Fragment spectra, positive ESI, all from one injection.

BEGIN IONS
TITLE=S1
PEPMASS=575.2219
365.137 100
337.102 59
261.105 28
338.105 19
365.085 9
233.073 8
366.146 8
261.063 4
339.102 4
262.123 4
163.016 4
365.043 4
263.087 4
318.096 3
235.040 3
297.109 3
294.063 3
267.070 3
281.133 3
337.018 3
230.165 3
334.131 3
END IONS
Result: Likely formula C31H36O9 ([M+Na]+, ion C31H36NaO9+). Eluted at 127 s.
Peaks: 261.063: C10H13O8+ | 337.102: C18H18NaO5+

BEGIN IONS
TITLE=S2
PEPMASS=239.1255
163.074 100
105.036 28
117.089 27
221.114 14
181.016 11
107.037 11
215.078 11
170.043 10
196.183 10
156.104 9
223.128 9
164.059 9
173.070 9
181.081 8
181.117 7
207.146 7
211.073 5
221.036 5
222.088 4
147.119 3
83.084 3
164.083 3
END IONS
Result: Likely formula C13H18O4 ([M+H]+, ion C13H19O4+). Class: Benzene and substituted derivatives. This scan alone may not settle the call. Eluted at 128 s.
Peaks: 117.089: C6H13O2+ | 163.074: C10H11O2+ (C3H8O2 lost)

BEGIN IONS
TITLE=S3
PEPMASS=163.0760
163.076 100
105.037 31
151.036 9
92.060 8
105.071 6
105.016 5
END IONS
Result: The ion is C10H11O2+. This scan alone may not settle the call. Eluted at 129 s.

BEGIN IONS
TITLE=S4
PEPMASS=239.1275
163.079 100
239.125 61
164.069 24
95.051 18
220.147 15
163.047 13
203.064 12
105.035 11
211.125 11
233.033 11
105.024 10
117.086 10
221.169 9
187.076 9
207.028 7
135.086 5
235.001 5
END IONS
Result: The ion is C13H19O4+. This scan alone may not settle the call. Much of the strong signal is not assigned to this ion. Eluted at 130 s.

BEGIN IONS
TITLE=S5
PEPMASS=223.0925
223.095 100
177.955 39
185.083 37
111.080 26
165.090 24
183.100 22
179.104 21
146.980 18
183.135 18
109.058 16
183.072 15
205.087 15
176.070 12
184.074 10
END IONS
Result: Best ion formula, uncertain: C10H16NaO4+. This ion alone may not settle the call. Eluted at 130 s.

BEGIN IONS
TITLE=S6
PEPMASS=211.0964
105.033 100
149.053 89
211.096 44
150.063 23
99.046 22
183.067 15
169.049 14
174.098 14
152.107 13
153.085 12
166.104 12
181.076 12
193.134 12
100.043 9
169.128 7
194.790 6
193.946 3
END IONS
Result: Best ion formula, uncertain: C11H15O4+. This scan alone may not settle the call. Eluted at 131 s.

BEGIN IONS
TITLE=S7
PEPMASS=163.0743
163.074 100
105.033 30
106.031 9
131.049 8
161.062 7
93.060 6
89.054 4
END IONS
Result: Likely formula C10H10O2 ([M+H]+, ion C10H11O2+). Eluted at 131 s.
Peaks: 105.033: C7H5O+ (C3H6O lost) | 131.049: C9H7O+ (CH4O lost) | 163.074: C10H11O2+ precursor
Structure candidates for C10H10O2 [M+H]+, most likely first: Allyl benzoate, C=CCOC(=O)c1ccccc1 27% | Benzoylacetone, CC(=O)CC(=O)c1ccccc1 4% | not listed 69%

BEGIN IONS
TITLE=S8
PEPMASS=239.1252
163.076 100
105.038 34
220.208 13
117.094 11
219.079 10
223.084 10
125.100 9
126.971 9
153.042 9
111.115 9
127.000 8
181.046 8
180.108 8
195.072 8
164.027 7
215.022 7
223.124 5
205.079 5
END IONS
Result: Likely formula C13H18O4 ([M+H]+, ion C13H19O4+). This scan alone may not settle the call. Eluted at 131 s.
Peaks: 163.076: C10H11O2+ (C3H8O2 lost)
Structure candidates for C13H18O4 [M+H]+, most likely first: 1-(2-hydroxypropoxy)propan-2-yl benzoate, CC(O)COCC(C)OC(=O)c1ccccc1 30% | 3-(3-hydroxypropoxy)propyl benzoate, O=C(OCCCOCCCO)c1ccccc1 11% | 2-(2-hydroxypropoxy)propyl benzoate, CC(O)COC(C)COC(=O)c1ccccc1 5% | 1-(1-hydroxypropan-2-yloxy)propan-2-yl benzoate, CC(CO)OCC(C)OC(=O)c1ccccc1 5% | 2-(1-hydroxypropan-2-yloxy)propyl benzoate, CC(CO)OC(C)COC(=O)c1ccccc1 3% | not listed 46%

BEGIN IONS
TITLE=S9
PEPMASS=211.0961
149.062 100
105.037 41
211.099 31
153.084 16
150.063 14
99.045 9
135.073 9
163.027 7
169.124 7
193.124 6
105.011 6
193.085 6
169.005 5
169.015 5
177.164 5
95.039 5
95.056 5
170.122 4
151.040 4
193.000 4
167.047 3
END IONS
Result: The ion is C11H15O4+. This scan alone may not settle the call. Much of the strong signal is not assigned to this ion. Eluted at 132 s.

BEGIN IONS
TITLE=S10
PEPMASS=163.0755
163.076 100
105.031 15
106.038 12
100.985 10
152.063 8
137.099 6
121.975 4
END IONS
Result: The ion is C10H11O2+. This scan alone may not settle the call. Eluted at 132 s.

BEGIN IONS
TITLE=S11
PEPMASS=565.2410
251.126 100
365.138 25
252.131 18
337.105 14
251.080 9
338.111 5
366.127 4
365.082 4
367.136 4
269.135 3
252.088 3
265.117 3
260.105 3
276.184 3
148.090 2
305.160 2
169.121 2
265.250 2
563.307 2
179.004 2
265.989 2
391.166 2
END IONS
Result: Best ion formula, uncertain: C30H38NaO9+. Eluted at 132 s.
Peaks: 365.082: C15H18NaO9+

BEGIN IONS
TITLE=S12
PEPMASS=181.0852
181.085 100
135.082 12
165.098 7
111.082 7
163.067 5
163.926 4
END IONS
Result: Likely formula C10H12O3 ([M+H]+, ion C10H13O3+). Eluted at 133 s.
Peaks: 111.082: C7H11O+ (C3H2O2 lost) | 135.082: C9H11O+ (CH2O2 lost) | 181.085: C10H13O3+ precursor
Structure candidates for C10H12O3 [M+H]+, most likely first: Ethyl (R)-(-)-mandelate, CCOC(=O)C(O)c1ccccc1 25% | not listed 75%

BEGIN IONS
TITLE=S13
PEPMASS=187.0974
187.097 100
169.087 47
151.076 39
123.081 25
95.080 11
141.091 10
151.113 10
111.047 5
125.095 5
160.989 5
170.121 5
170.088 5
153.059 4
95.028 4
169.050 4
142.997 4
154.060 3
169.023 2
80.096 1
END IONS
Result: Likely formula C9H14O4 ([M+H]+, ion C9H15O4+). This scan alone may not settle the call. Eluted at 134 s.
Peaks: 123.081: C8H11O+ (CH2O2 + H2O lost) | 125.095: C8H13O+ (CH2O3 lost) | 141.091: C8H13O2+ (CH2O2 lost) | 151.076: C9H11O2+ (2 H2O lost) | 169.087: C9H13O3+ (H2O lost) | 187.097: C9H15O4+ precursor

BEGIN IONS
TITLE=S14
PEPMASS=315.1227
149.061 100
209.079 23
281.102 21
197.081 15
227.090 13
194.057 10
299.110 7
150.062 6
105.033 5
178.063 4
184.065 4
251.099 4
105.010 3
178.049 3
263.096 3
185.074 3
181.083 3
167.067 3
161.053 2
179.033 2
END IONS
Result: Best ion formula, uncertain: C18H19O5+. Eluted at 135 s.
Peaks: 105.033: C7H5O+ | 149.061: C9H9O2+ | 197.081: C10H13O4+ | 209.079: C11H13O4+ | 227.090: C11H15O5+ (C7H4 lost)
Structure candidates for C18H18O5 [M+H]+, most likely first: Diethylene glycol dibenzoate, O=C(OCCOCCOC(=O)c1ccccc1)c1ccccc1 43% | not listed 57%

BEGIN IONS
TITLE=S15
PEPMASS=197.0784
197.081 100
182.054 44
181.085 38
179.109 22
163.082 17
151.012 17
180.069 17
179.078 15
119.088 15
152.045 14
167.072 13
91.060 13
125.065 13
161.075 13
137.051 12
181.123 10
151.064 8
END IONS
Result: The ion is C10H13O4+. This scan alone may not settle the call. Eluted at 135 s.

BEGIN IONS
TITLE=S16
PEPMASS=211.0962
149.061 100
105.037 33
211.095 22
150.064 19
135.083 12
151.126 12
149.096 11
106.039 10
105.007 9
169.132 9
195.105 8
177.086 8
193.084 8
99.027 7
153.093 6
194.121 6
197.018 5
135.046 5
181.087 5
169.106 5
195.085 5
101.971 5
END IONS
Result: Likely formula C11H14O4 ([M+H]+, ion C11H15O4+). Eluted at 136 s.
Peaks: 135.046: C8H7O2+ (C3H8O2 lost) | 149.061: C9H9O2+ (C2H6O2 lost) | 149.096: C10H13O+ (CH2O3 lost) | 153.093: C9H13O2+ (C2H2O2 lost) | 181.087: C10H13O3+ (CH2O lost) | 193.084: C11H13O3+ (H2O lost) | 211.095: C11H15O4+ precursor
Structure candidates for C11H14O4 [M+H]+, most likely first: 2-(2-Hydroxyethoxy)ethyl benzoate, O=C(OCCOCCO)c1ccccc1 29% | not listed 71%

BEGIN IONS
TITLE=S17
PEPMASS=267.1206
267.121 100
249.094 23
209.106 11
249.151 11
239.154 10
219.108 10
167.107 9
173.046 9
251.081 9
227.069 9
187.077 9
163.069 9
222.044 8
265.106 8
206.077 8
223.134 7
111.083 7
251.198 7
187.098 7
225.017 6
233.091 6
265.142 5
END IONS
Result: Best ion formula, uncertain: C14H19O5+. This scan alone may not settle the call. Eluted at 142 s.

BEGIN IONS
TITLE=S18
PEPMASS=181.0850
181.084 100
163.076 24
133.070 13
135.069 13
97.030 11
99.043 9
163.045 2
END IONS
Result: Best ion formula, uncertain: C10H13O3+. Eluted at 144 s.
Peaks: 97.030: C5H5O2+ (C5H8O lost) | 99.043: C5H7O2+ (C5H6O lost) | 163.076: C10H11O2+ (H2O lost) | 181.084: C10H13O3+ precursor
Structure candidates for C10H12O3 [M+H]+, most likely first: 3a,4a,5,8,8a,8b-hexahydroindeno[1,2-d][1,3]dioxol-4-one, O=C1C2CC=CCC2C2OCOC12 8% | 1-(3,4-Methylenedioxyphenyl)-propane-1-ol, CCC(O)c1ccc2c(c1)OCO2 3% | not listed 89%

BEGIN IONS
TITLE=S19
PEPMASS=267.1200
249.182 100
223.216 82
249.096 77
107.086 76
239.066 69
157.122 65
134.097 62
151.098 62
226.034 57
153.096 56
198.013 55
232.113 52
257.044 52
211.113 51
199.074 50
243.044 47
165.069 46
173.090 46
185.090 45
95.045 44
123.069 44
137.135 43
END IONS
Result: Best ion formula, uncertain: C14H19O5+. This scan alone may not settle the call. Eluted at 144 s.

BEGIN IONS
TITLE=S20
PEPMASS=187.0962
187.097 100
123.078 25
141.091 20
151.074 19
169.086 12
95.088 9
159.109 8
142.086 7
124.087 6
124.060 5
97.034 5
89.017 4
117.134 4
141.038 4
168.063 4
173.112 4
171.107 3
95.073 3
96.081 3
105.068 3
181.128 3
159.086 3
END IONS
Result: Likely formula C9H14O4 ([M+H]+, ion C9H15O4+). Eluted at 145 s.

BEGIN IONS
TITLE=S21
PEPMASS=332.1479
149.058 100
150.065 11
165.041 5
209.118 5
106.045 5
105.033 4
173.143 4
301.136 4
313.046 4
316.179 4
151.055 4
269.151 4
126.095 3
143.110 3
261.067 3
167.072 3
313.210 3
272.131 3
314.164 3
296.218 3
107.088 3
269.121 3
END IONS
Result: The ion is C18H22NO5+. This scan alone may not settle the call. Eluted at 145 s.
Peaks: 105.033: C7H5O+ | 149.058: C9H9O2+ | 209.118: C12H17O3+

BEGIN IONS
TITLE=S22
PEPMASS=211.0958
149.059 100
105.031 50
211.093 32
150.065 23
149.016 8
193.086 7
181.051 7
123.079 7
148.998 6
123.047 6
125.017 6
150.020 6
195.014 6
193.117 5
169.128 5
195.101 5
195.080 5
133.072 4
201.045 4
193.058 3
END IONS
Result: [M+H]+ of C11H14O4, probably 2-(2-Hydroxyethoxy)ethyl benzoate, O=C(OCCOCCO)c1ccccc1. This scan alone may not settle the call. Eluted at 146 s.
Peaks: 123.079: C8H11O+ (C3H4O3 lost) | 149.059: C9H9O2+ (C2H6O2 lost) | 181.051: C9H9O4+ (C2H6 lost) | 193.086: C11H13O3+ (H2O lost)
Structure candidates for C11H14O4 [M+H]+, most likely first: 2-(2-Hydroxyethoxy)ethyl benzoate, O=C(OCCOCCO)c1ccccc1 77% | not listed 23%

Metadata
Sample origin: Homo sapiens
Instrument: maXis
Preparation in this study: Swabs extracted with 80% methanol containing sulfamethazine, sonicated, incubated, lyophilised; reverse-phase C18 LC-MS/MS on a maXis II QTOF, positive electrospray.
Clinical group: deceased
Extract: 80% methanol
Treatment: decomposition of donor body outdoors
Method: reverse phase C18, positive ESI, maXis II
Material: skin swab
Dataset: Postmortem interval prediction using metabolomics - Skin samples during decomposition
